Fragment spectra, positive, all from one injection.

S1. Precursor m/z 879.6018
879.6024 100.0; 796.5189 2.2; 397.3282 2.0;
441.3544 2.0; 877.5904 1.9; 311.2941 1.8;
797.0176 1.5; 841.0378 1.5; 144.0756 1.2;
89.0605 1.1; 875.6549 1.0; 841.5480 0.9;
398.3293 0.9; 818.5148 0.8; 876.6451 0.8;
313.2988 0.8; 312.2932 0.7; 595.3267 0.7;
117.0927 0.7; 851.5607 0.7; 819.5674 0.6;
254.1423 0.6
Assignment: Best ion formula, uncertain: C44H88NaO15+. Another ion of the same compound would help confirm this. RT 470 s.

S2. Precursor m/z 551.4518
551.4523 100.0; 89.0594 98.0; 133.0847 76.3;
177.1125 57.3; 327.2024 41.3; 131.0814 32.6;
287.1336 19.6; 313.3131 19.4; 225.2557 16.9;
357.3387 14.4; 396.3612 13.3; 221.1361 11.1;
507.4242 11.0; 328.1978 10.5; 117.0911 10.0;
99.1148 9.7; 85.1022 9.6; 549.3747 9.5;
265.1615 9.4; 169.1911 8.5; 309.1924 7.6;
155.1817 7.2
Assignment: Likely formula C30H62O8 ([M+H]+, ion C30H63O8+). This scan alone may not settle the call. (p = 0.87). RT 465 s.
Chance of each structure for C30H62O8 [M+H]+: CCCCCCCCCCCCCCCCOCCOCCOCCOCCOCCOCCOCCO (0.28); none of these (0.72)
Peak assignments: 117.0911 C6H13O2+; 507.4242 C28H59O7+ (C2H4O lost); 551.4523 C30H63O8+ (precursor)

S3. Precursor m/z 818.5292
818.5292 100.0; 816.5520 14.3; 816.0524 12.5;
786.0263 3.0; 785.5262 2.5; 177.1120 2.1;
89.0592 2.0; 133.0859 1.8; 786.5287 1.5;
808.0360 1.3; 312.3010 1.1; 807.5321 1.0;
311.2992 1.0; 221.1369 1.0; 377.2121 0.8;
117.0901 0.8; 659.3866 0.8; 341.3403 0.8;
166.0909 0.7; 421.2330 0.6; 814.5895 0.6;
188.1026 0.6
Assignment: Best ion formula, uncertain: C46H77NO9P+. This scan alone may not settle the call. RT 472 s.

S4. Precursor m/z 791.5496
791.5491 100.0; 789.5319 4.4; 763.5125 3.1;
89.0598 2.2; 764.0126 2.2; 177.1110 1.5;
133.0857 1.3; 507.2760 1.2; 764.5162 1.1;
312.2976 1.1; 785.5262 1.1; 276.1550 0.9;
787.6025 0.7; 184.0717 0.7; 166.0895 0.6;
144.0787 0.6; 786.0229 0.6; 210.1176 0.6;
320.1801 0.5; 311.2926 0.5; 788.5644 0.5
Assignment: Best ion formula, uncertain: C40H80NaO13+. Another ion of the same compound would help confirm this. RT 473 s.

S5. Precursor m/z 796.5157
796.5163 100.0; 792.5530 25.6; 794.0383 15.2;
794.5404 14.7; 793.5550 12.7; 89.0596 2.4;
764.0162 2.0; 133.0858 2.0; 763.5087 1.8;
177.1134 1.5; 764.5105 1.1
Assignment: Low-mass fragments fit 133.0858 C6H13O3+, 89.0596 C4H9O2+. RT 472 s.

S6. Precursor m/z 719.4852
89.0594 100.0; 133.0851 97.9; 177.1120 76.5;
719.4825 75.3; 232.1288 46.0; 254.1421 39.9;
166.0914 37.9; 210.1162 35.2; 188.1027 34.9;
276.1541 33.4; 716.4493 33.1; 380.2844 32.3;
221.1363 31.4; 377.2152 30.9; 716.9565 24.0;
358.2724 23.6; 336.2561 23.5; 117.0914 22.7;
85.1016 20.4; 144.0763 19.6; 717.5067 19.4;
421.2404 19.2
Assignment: Low-mass fragments fit 144.0763 C5H10N3O2+, 117.0914 C6H13O2+, 89.0594 C4H9O2+, 85.1016 C6H13+. Commonly read as 89.0594 (polyethylene glycol unit), though other structures fit. RT 475 s.

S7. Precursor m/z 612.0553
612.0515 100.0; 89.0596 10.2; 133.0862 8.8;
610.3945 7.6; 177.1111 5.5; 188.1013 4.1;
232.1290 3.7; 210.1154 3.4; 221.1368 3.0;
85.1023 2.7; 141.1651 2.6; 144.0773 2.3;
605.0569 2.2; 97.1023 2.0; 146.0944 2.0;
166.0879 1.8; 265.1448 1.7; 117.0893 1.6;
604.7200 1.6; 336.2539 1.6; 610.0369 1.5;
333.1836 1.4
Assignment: Low-mass fragments fit 133.0862 C6H13O3+, 89.0596 C4H9O2+. Commonly read as 133.0862 (polyethylene glycol unit), 89.0596 (polyethylene glycol unit), though other structures fit. RT 466 s.

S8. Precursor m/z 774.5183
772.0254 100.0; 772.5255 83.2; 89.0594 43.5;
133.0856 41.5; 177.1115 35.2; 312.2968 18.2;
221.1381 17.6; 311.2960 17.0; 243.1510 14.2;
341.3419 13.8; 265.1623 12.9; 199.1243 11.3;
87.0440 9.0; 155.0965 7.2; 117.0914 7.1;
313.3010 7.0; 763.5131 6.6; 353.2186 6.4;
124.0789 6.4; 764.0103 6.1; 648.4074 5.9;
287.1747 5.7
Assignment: Low-mass fragments fit 133.0856 C6H13O3+, 117.0914 C6H13O2+, 89.0594 C4H9O2+, 87.0440 C4H7O2+. Commonly read as 133.0856 (polyethylene glycol unit), 89.0594 (polyethylene glycol unit), though other structures fit. RT 472 s.

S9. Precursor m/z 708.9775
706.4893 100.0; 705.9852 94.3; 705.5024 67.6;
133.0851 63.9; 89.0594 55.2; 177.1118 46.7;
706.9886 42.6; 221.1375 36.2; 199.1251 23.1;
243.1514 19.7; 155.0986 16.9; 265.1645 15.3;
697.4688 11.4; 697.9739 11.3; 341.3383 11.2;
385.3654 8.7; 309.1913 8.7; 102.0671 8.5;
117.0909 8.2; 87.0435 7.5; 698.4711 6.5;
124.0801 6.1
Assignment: Low-mass fragments fit 117.0909 C6H13O2+, 89.0594 C4H9O2+, 87.0435 C4H7O2+. Commonly read as 89.0594 (polyethylene glycol unit), though other structures fit. RT 475 s.

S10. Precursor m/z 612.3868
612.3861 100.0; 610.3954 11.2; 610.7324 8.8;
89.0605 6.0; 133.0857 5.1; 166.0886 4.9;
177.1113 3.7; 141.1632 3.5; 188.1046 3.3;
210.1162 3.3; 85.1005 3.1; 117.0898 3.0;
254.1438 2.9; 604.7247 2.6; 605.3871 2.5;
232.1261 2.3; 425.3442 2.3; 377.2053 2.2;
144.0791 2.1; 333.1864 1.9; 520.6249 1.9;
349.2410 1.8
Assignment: Low-mass fragments fit 141.1632 C10H21+, 133.0857 C6H13O3+, 85.1005 C6H13+. Commonly read as 133.0857 (polyethylene glycol unit), though other structures fit. RT 467 s.

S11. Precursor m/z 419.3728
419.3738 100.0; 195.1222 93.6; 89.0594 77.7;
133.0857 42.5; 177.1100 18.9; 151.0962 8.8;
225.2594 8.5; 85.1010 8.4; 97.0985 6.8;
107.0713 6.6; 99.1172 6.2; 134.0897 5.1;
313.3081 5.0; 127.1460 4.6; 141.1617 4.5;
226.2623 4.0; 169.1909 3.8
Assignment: Likely 2-[2-[2-(2-hexadecoxyethoxy)ethoxy]ethoxy]ethanol, CCCCCCCCCCCCCCCCOCCOCCOCCOCCO or a close isomer (C24H50O5, [M+H]+). Class: Organooxygen compounds. (p = 0.73). RT 468 s.
Chance of each structure for C24H50O5 [M+H]+: 2-[2-[2-(2-hexadecoxyethoxy)ethoxy]ethoxy]ethanol, CCCCCCCCCCCCCCCCOCCOCCOCCOCCO (0.73); none of these (0.27)
Peak assignments: 85.1010 C6H13+; 99.1172 C7H15+; 151.0962 C6H15O4+; 195.1222 C8H19O5+; 313.3081 C20H41O2+ (C4H10O3 lost); 419.3738 C24H51O5+ (precursor)

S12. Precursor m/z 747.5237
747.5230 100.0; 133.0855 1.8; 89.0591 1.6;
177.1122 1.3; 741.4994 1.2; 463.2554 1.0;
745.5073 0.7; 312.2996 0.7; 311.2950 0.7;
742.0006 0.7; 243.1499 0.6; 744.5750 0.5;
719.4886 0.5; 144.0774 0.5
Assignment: [M+Na]+ of C38H76O12; a weak lead is CCCCCCCCCCCCCCCCCC(=O)OCCOCCOCCOCCOCCOCCOCCOCCOCCOCCO or something close to it. (p = 0.50). RT 473 s.
Chance of each structure for C38H76O12 [M+Na]+: CCCCCCCCCCCCCCCCCC(=O)OCCOCCOCCOCCOCCOCCOCCOCCOCCOCCO (0.50); none of these (0.50)
Peak assignments: 89.0591 C4H9O2+; 133.0855 C6H13O3+; 311.2950 C20H39O2+; 719.4886 C36H72NaO12+ (C2H4 lost); 747.5230 C38H76NaO12+ (precursor)

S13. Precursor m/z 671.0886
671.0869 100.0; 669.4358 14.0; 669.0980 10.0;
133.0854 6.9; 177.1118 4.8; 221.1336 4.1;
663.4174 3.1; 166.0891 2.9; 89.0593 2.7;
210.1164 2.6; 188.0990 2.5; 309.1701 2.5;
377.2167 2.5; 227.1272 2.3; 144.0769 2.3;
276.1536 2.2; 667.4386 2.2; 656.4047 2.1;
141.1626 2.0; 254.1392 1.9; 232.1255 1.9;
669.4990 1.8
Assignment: Low-mass fragments fit 89.0593 C4H9O2+. Commonly read as 89.0593 (polyethylene glycol unit), though other structures fit. RT 464 s.

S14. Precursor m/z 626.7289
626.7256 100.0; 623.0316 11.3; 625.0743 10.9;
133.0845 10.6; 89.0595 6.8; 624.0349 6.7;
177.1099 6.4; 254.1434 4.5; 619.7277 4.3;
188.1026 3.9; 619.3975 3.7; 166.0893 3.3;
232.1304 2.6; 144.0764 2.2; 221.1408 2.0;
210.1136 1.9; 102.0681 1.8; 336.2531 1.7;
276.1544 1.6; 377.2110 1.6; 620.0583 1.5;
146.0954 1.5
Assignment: Low-mass fragments fit 144.0764 C5H10N3O2+, 89.0595 C4H9O2+. Commonly read as 89.0595 (polyethylene glycol unit), though other structures fit. RT 466 s.

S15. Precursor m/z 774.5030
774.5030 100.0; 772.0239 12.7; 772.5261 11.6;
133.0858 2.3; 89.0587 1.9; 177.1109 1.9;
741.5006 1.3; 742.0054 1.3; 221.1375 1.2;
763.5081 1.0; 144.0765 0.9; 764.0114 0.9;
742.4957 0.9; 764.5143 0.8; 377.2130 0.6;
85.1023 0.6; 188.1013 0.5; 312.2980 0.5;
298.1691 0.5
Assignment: Low-mass fragments fit 144.0765 C5H10N3O2+, 133.0858 C6H13O3+. Commonly read as 133.0858 (polyethylene glycol unit), though other structures fit. RT 473 s.

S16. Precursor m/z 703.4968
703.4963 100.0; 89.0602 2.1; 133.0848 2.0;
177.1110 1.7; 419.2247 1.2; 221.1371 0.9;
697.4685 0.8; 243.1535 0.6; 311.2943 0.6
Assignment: Likely formula C36H72O11 ([M+Na]+, ion C36H72NaO11+). Class: Fatty Acyls. This scan alone may not settle the call. (p = 0.80). RT 475 s.
Chance of each structure for C36H72O11 [M+Na]+: CCCCCCCCCCCCCCCCCC(=O)OCCOCCOCCOCCOCCOCCOCCOCCOCCO (0.35); none of these (0.65)
Peak assignments: 89.0602 C4H9O2+; 133.0848 C6H13O3+; 221.1371 C10H21O5+; 311.2943 C20H39O2+; 419.2247 C18H36NaO9+; 703.4963 C36H72NaO11+ (precursor)

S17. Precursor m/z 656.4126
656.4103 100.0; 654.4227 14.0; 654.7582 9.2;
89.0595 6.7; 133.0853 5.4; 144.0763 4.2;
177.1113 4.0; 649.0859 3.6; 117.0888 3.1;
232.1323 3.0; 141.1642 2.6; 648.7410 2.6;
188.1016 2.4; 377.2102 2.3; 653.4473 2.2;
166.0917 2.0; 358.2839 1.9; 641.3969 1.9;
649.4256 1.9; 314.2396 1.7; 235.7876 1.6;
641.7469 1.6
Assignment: Low-mass fragments fit 144.0763 C5H10N3O2+, 141.1642 C10H21+, 89.0595 C4H9O2+. Commonly read as 89.0595 (polyethylene glycol unit), though other structures fit. RT 465 s.

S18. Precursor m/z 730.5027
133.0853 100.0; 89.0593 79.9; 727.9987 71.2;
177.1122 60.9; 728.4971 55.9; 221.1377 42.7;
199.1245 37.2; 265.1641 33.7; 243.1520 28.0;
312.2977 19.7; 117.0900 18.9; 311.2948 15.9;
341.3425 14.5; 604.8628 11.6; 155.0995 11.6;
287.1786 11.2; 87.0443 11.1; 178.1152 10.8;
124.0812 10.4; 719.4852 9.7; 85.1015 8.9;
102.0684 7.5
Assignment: Low-mass fragments fit 89.0593 C4H9O2+, 87.0443 C4H7O2+, 85.1015 C6H13+. Commonly read as 89.0593 (polyethylene glycol unit), though other structures fit. RT 474 s.

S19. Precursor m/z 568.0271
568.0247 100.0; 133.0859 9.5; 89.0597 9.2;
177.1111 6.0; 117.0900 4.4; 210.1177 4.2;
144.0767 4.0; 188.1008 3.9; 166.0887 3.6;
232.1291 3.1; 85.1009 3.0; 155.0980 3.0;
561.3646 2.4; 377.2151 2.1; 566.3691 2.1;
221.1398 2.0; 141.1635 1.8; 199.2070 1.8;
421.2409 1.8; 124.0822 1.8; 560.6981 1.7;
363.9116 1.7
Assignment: Low-mass fragments fit 144.0767 C5H10N3O2+, 141.1635 C10H21+, 133.0859 C6H13O3+, 89.0597 C4H9O2+, 85.1009 C6H13+. Commonly read as 133.0859 (polyethylene glycol unit), 89.0597 (polyethylene glycol unit), though other structures fit. RT 470 s.

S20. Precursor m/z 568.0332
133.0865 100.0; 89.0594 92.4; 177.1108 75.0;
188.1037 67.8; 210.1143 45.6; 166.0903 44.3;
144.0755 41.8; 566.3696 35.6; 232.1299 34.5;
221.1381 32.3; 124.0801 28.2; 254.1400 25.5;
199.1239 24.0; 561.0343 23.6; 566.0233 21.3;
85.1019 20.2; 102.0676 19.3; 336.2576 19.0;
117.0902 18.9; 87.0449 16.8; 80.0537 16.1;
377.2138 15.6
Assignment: Low-mass fragments fit 89.0594 C4H9O2+. Commonly read as 89.0594 (polyethylene glycol unit), though other structures fit. RT 469 s.

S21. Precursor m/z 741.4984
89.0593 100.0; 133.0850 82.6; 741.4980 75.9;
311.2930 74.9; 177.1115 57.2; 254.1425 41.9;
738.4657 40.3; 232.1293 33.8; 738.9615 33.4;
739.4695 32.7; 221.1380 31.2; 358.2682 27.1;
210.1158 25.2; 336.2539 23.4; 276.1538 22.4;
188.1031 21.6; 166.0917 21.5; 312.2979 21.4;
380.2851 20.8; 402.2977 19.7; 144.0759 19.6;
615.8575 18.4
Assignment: Low-mass fragments fit 144.0759 C5H10N3O2+, 89.0593 C4H9O2+. Commonly read as 89.0593 (polyethylene glycol unit), though other structures fit. RT 475 s.

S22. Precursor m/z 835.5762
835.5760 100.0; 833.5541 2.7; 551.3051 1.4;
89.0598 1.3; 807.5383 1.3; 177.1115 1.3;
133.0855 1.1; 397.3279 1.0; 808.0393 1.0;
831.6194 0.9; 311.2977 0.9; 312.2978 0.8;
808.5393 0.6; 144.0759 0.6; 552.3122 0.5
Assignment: Best ion formula, uncertain: C42H84NaO14+. Another ion of the same compound would help confirm this. RT 471 s.
